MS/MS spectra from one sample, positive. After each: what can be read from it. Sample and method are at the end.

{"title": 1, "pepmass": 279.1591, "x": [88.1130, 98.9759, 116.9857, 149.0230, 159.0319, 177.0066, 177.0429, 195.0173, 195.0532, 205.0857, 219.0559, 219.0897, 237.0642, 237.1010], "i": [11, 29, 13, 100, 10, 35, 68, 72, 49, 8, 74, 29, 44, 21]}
C16H23O4+; most likely C16H22O4 as [M+H]+. No structure assigned. Some main peaks are unassigned, so the spectrum may be mixed. Elutes at 515 s.

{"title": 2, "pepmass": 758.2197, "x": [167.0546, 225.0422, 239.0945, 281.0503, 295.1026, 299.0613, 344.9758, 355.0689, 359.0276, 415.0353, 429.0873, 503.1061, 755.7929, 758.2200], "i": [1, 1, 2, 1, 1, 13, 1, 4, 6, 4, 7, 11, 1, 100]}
Reads as siloxane background ion. Elutes at 516 s.

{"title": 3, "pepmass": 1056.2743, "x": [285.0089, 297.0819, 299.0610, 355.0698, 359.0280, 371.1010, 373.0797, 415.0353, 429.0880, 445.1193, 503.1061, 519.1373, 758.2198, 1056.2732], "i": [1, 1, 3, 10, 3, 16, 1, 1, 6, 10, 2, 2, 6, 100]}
Reads as siloxane background ion. Elutes at 516 s.

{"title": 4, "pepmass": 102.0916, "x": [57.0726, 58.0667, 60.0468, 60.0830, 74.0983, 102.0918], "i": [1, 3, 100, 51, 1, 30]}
Tentative composition C5H12NO+. Some main peaks are unassigned, so the spectrum may be mixed. Elutes at 521 s.

{"title": 5, "pepmass": 436.3415, "x": [149.0228, 150.0266, 151.0275, 167.0332, 168.0370, 191.0697, 192.0732, 209.0796, 279.1593, 391.2825, 393.2063, 393.2912, 419.3147, 436.3410], "i": [100, 14, 7, 23, 5, 7, 3, 7, 14, 58, 5, 24, 3, 67], "ann": ["C8H5O3+", "", "", "C8H7O4+", "", "C11H11O3+", "", "C11H13O4+", "C16H23O4+ (loss of C10H23N)", "C24H39O4+ (loss of C2H7N)", "", "", "", "C26H46NO4+ (precursor)"]}
C26H46NO4+; most likely C26H42O4 as [M+NH4]+. No structure assigned. Elutes at 533 s.

{"title": 6, "pepmass": 647.5587, "x": [267.2655, 332.3194, 341.3044, 360.3513, 363.1716, 475.2988, 492.3203, 492.4025, 607.5627, 612.5942, 625.5773, 642.5991, 647.5565], "i": [1, 3, 23, 3, 1, 2, 1, 10, 84, 34, 1, 11, 100], "ann": ["", "", "C21H41O3+", "", "", "", "", "", "", "", "", "", "C39H76NaO5+ (precursor)"]}
Tentative composition C39H76NaO5+. Elutes at 535 s.

{"title": 7, "pepmass": 529.4615, "x": [57.0718, 149.0608, 161.0960, 165.0526, 203.1068, 217.1586, 219.1742, 221.1196, 235.1674, 259.1686, 473.4040, 487.4505, 512.4860, 529.4584], "i": [2, 3, 4, 2, 5, 2, 14, 2, 13, 3, 3, 15, 5, 100], "ann": ["", "", "C11H13O+", "", "C13H15O2+", "C15H21O+", "C15H23O+", "", "", "C17H23O2+", "", "C33H59O2+ (loss of C2H2O)", "", "C35H61O3+ (precursor)"]}
C35H61O3+; most likely C35H60O3 as [M+H]+. No structure assigned. This scan alone may not settle the call. Elutes at 540 s.
Candidates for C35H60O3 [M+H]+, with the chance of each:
- CCCCCCCCCCCCCCCCCCOC(=O)C=Cc1cc(C(C)(C)C)c(O)c(C(C)(C)C)c1, p=0.37
- something else, p=0.63

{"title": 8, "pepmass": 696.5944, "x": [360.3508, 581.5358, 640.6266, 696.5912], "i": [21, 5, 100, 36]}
Tentative composition C45H78NO4+. This scan alone may not settle the call. Some main peaks are unassigned, so the spectrum may be mixed. Elutes at 555 s.

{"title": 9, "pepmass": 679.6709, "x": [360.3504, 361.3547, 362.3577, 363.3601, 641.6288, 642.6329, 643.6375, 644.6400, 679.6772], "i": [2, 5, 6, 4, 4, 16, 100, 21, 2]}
Reads as inorganic or metal-containing ion. Elutes at 558 s.

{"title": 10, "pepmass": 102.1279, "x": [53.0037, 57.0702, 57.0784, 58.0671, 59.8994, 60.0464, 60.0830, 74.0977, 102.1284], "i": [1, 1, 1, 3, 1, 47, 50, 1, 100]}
Tentative composition C6H16N+. Elutes at 570 s.

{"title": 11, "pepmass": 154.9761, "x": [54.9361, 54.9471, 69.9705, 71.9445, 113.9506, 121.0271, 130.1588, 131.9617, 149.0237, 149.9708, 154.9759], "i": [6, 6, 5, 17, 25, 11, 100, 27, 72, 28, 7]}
Reads as inorganic or metal-containing ion. This scan alone may not settle the call. Elutes at 571 s.

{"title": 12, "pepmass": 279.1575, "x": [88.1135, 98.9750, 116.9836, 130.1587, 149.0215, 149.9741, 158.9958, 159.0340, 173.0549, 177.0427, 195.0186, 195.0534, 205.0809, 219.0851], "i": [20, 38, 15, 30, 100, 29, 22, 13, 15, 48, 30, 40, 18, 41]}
Tentative composition C16H23O4+. Some main peaks are unassigned, so the spectrum may be mixed. Elutes at 571 s.

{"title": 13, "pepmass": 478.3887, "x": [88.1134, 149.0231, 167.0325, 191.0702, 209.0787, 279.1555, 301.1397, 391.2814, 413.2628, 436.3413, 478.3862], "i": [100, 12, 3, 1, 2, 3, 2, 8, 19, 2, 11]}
Tentative composition C29H52NO4+. This scan alone may not settle the call. Elutes at 572 s.

{"title": 14, "pepmass": 492.4041, "x": [60.0824, 102.1285, 149.0222, 167.0337, 191.0684, 209.0812, 279.0996, 279.1566, 391.2830, 413.2625, 436.3374, 475.2973, 478.3873, 492.4052], "i": [3, 100, 14, 6, 5, 6, 3, 9, 23, 42, 4, 4, 36, 8], "ann": ["", "C6H16N+", "C8H5O3+", "C8H7O4+", "", "C11H13O4+", "", "", "C24H39O4+ (loss of C6H15N)", "", "", "", "C29H52NO4+ (loss of CH2)", "C30H54NO4+ (precursor)"]}
Tentative composition C30H54NO4+. This scan alone may not settle the call. Elutes at 572 s.

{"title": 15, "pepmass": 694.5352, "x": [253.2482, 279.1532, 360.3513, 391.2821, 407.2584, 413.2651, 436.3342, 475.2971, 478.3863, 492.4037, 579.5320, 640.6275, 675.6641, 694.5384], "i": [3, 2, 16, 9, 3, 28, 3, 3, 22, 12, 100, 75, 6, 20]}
Composition C37H77NO8P+; not identified further. This scan alone may not settle the call. Elutes at 572 s.

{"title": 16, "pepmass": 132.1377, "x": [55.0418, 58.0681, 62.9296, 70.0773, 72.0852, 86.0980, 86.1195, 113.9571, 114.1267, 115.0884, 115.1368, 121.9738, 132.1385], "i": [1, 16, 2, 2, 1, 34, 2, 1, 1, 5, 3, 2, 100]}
Tentative composition C7H18NO+. The call may need more than this one scan. Elutes at 594 s.

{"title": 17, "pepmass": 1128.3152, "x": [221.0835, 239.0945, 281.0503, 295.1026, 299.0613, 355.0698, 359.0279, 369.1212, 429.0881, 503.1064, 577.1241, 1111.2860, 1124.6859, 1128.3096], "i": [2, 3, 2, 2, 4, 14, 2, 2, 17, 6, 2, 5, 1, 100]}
Reads as siloxane background ion. Elutes at 606 s.

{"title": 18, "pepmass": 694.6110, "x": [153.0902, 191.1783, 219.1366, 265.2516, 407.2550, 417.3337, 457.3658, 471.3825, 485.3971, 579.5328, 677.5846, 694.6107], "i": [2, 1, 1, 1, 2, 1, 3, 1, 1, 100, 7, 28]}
Ranked ion formulas (unconfirmed): C41H80N3O5+ 0.14. Elutes at 610 s.

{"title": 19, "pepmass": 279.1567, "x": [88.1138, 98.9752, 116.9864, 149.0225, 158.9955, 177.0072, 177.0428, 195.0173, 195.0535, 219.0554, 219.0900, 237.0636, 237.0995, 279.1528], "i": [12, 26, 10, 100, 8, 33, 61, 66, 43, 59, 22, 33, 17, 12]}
C16H23O4+; most likely C16H22O4 as [M+H]+. No structure assigned. Some main peaks are unassigned, so the spectrum may be mixed. Elutes at 642 s.

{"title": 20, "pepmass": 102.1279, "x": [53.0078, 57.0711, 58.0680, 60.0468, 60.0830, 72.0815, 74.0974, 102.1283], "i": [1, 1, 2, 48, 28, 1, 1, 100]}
Tentative composition C6H16N+. Elutes at 643 s.

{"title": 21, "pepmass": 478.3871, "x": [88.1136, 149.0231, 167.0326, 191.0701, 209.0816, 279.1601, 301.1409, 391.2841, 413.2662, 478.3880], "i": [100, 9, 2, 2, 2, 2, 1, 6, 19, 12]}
Tentative composition C29H52NO4+. This scan alone may not settle the call. Some main peaks are unassigned, so the spectrum may be mixed. Elutes at 644 s.

{"title": 22, "pepmass": 492.4017, "x": [60.0827, 102.1282, 149.0236, 167.0331, 209.0813, 279.1559, 301.1391, 363.1711, 391.2824, 413.2651, 436.3372, 475.2964, 478.3887, 492.4028], "i": [3, 100, 7, 2, 2, 2, 2, 2, 11, 29, 2, 2, 31, 16], "ann": ["", "C6H16N+", "C8H5O3+", "", "", "", "", "", "C24H39O4+ (loss of C6H15N)", "", "", "", "C29H52NO4+ (loss of CH2)", "C30H54NO4+ (precursor)"]}
Tentative composition C30H54NO4+. Elutes at 644 s.

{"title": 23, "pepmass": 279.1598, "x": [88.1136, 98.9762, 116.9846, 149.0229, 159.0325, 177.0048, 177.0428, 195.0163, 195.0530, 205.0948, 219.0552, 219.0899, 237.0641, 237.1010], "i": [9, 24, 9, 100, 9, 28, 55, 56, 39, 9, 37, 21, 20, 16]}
C16H23O4+; most likely C16H22O4 as [M+H]+. No structure assigned. Some main peaks are unassigned, so the spectrum may be mixed. Elutes at 653 s.

{"title": 24, "pepmass": 132.1372, "x": [55.0284, 58.0676, 62.9306, 72.0819, 73.0418, 86.0970, 114.1252, 114.1398, 114.9994, 121.9645, 132.1380], "i": [1, 11, 2, 3, 1, 22, 2, 1, 1, 2, 100], "ann": ["", "", "", "", "", "C5H12N+ (loss of C2H6O)", "", "", "", "", "C7H18NO+ (precursor)"]}
Tentative composition C7H18NO+. This scan alone may not settle the call. Elutes at 667 s.

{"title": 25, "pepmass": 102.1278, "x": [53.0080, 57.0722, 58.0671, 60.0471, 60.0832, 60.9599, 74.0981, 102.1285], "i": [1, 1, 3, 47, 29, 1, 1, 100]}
Tentative composition C6H16N+. Elutes at 669 s.

{"title": 26, "pepmass": 436.3423, "x": [149.0232, 150.0248, 151.0277, 167.0329, 191.0706, 209.0803, 278.2676, 279.1576, 301.1389, 383.3307, 391.2293, 391.2849, 393.2922, 413.2621], "i": [100, 5, 4, 25, 24, 11, 3, 22, 12, 10, 3, 44, 7, 95], "ann": ["C8H5O3+", "", "", "C8H7O4+", "C11H11O3+", "C11H13O4+", "", "C16H23O4+ (loss of C10H23N)", "", "", "", "C24H39O4+ (loss of C2H7N)", "", ""]}
Tentative composition C26H46NO4+. Likely class: Benzene and substituted derivatives. This scan alone may not settle the call. Elutes at 671 s.
Candidates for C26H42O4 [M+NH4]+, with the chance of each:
- Diisononyl phthalate, CC(C)CCCCCCOC(=O)c1ccccc1C(=O)OCCCCCCC(C)C, p=0.23
- Octyl decyl phthalate, CCCCCCCCCCOC(=O)c1ccccc1C(=O)OCCCCCCCC, p=0.05
- Dinonyl phthalate, CCCCCCCCCOC(=O)c1ccccc1C(=O)OCCCCCCCCC, p=0.04
- something else, p=0.68

{"title": 27, "pepmass": 492.4029, "x": [60.0830, 102.1282, 149.0221, 167.0349, 209.0778, 279.1569, 383.3282, 391.2811, 393.2959, 413.2640, 436.3366, 475.2950, 478.3862, 492.4023], "i": [3, 100, 3, 1, 2, 2, 2, 7, 2, 11, 1, 2, 22, 7], "ann": ["", "C6H16N+", "", "", "", "", "", "", "", "", "", "", "C29H52NO4+ (loss of CH2)", "C30H54NO4+ (precursor)"]}
Tentative composition C30H54NO4+. Elutes at 671 s.

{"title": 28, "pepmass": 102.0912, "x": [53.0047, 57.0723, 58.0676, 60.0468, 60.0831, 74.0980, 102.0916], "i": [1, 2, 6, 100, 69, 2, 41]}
Tentative composition C5H12NO+. Elutes at 681 s.

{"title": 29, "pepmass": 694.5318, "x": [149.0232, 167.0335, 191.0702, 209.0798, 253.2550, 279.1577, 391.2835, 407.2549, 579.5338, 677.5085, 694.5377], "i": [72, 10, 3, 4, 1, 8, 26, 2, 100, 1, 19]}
Composition C37H77NO8P+; not identified further. Elutes at 692 s.

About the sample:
Run type: pooled QC
Project: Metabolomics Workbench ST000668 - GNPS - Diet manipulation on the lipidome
